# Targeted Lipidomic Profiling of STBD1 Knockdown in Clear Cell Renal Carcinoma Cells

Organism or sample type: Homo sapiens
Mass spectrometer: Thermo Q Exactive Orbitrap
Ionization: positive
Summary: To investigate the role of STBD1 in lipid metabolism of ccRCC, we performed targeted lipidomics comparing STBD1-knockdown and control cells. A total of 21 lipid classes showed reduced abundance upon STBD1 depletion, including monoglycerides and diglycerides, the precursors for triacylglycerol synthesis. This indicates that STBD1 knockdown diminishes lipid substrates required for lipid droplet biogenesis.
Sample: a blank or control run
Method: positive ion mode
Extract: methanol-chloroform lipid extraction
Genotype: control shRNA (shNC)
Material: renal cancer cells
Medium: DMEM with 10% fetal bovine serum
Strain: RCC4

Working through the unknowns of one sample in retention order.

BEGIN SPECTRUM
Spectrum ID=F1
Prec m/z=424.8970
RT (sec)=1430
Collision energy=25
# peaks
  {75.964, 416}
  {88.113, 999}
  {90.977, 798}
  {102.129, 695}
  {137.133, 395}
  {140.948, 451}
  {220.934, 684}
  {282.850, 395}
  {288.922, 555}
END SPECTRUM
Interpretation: Reads as inorganic or metal-containing ion. Estimated probability 0.80. The spectrum may be mixed.

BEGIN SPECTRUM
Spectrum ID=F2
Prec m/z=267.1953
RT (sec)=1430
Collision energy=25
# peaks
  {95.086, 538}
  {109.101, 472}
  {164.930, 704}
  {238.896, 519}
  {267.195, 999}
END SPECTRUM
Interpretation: Ion formula probably C16H27O3+. This scan alone may not settle the call. The spectrum may be mixed.

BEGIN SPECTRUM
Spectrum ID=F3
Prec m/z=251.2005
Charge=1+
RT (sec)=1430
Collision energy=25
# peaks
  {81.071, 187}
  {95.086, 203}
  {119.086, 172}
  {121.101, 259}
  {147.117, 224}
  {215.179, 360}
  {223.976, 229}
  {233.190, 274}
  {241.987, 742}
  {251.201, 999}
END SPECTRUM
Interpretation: Ion formula C16H27O2+; adduct and structure open. Estimated probability 0.91.
Annotated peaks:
251.201 precursor
147.117 C11H15+
121.101 C9H13+
119.086 C9H11+
95.086 C7H11+
81.071 C6H9+

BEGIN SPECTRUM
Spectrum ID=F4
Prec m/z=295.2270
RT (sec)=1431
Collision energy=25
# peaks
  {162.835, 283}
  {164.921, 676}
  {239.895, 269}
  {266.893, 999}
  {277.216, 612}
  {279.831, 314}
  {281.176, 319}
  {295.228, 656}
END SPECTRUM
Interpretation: Ion formula probably C18H31O3+. This scan alone may not settle the call. Some main peaks are unassigned, so the spectrum may be mixed. The spectrum may be mixed.

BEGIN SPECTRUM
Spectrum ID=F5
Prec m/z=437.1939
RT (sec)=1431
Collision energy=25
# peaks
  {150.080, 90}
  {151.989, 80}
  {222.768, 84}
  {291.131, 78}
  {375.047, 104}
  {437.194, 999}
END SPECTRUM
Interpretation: Ion formula probably C24H30NaO6+. This ion alone may not settle the call.

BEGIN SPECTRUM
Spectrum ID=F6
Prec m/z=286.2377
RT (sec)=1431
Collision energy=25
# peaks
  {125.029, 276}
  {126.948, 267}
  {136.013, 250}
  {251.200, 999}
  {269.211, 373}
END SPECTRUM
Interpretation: Ion formula C16H32NO3+; adduct and structure open. This scan alone may not settle the call.

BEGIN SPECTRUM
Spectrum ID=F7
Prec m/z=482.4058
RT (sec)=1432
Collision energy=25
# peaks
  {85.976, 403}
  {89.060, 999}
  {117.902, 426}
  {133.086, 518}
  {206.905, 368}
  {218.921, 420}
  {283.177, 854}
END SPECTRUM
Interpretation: C25H56NO7+; most likely C25H52O7 as [M+NH4]+. No structure assigned. Class: Organooxygen compounds. This scan alone may not settle the call. Estimated probability 0.87.
Annotated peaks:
283.177 C12H27O7+
Chance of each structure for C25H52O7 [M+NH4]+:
CCCCCCCCCCCCCOCCOCCOCCOCCOCCOCCO: 0.25
CCCCCCCCCCCC(C)OCCOCCOCCOCCOCCOCCO (in silico): 0.05
not listed: 0.70

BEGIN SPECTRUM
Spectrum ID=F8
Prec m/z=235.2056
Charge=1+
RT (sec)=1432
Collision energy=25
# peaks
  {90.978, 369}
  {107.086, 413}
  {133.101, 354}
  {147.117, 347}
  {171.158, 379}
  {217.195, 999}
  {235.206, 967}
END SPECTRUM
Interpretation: Ion formula C16H27O+; adduct and structure open. This scan alone may not settle the call.

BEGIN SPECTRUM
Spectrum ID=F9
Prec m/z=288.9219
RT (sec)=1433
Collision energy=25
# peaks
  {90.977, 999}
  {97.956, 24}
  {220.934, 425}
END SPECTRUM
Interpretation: Reads as inorganic or metal-containing ion. Estimated probability 0.65.

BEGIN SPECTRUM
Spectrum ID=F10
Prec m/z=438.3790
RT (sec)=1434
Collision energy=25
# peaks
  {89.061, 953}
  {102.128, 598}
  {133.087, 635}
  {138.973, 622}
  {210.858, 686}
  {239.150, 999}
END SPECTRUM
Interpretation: Ion formula probably C23H52NO6+. Class: Organooxygen compounds. Estimated probability 0.86.
Annotated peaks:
239.150 C10H23O6+

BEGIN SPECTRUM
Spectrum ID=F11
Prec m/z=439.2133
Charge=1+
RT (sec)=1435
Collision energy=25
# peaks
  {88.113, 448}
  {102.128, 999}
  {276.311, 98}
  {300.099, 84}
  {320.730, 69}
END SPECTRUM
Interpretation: Low-mass fragments fit 102.128 C6H16N+, 88.113 C5H14N+. Formula candidates: C27H27N4O2+ (66% of fragment height).

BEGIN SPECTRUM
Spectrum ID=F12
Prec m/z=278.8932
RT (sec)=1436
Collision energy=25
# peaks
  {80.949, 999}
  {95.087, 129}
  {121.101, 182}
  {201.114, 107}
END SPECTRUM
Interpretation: Reads as inorganic or metal-containing ion. This scan alone may not settle the call. Estimated probability 0.78. The spectrum may be mixed.

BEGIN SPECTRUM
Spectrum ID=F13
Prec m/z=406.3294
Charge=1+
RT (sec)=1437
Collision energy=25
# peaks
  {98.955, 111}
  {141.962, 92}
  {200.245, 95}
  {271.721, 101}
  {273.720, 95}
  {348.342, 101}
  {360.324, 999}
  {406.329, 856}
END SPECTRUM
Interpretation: Ion formula probably C23H45NNaO3+. This scan alone may not settle the call.

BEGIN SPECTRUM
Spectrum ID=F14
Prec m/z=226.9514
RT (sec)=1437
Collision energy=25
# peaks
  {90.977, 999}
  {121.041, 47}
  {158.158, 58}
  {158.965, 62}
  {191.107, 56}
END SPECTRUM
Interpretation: Likely salt cluster ion: C3HO4F3Na3+. Estimated probability 0.97.

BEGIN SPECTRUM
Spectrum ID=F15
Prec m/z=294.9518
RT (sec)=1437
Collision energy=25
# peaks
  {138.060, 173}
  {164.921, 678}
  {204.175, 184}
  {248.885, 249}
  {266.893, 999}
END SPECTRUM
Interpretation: Reads as inorganic or metal-containing ion. Estimated probability 0.65. The spectrum may be mixed.

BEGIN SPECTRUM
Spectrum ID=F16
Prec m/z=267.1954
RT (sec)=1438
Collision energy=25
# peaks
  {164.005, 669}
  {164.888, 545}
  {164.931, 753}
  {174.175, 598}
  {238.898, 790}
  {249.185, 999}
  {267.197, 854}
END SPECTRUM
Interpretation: Ion formula C16H27O3+; adduct and structure open. This scan alone may not settle the call. Some main peaks are unassigned, so the spectrum may be mixed.

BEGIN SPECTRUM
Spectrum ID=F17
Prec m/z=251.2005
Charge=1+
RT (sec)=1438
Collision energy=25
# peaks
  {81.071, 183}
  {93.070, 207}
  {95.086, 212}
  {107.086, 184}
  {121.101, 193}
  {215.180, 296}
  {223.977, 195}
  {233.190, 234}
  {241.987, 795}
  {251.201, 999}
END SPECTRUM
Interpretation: Ion formula C16H27O2+; adduct and structure open. Estimated probability 0.91.
Annotated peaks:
251.201 precursor
233.190 C16H25O+ loss of H2O
215.180 C16H23+ loss of 2 H2O
121.101 C9H13+
107.086 C8H11+
95.086 C7H11+
93.070 C7H9+
81.071 C6H9+

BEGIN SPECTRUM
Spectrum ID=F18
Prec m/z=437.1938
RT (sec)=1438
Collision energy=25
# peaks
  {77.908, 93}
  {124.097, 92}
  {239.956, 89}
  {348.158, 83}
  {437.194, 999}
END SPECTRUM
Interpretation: Ion formula probably C24H30NaO6+. This ion alone may not settle the call.

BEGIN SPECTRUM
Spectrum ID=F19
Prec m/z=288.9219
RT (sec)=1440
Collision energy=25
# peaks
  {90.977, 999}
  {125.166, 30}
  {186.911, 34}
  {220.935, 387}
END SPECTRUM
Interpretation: Reads as inorganic or metal-containing ion. Estimated probability 0.65.

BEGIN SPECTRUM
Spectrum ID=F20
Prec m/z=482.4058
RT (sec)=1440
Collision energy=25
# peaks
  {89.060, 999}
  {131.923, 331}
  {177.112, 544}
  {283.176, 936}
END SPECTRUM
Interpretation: C25H56NO7+; most likely C25H52O7 as [M+NH4]+. No structure assigned. This scan alone may not settle the call. Estimated probability 0.92.
Annotated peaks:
283.176 C12H27O7+
Chance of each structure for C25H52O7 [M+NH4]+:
CCCCCCCCCCCCCOCCOCCOCCOCCOCCOCCO: 0.30
CCCCCCCCCCCC(C)OCCOCCOCCOCCOCCOCCO (in silico): 0.04
CC(C)CCCCCCCCCCOCCOCCOCCOCCOCCOCCO: 0.03
not listed: 0.63
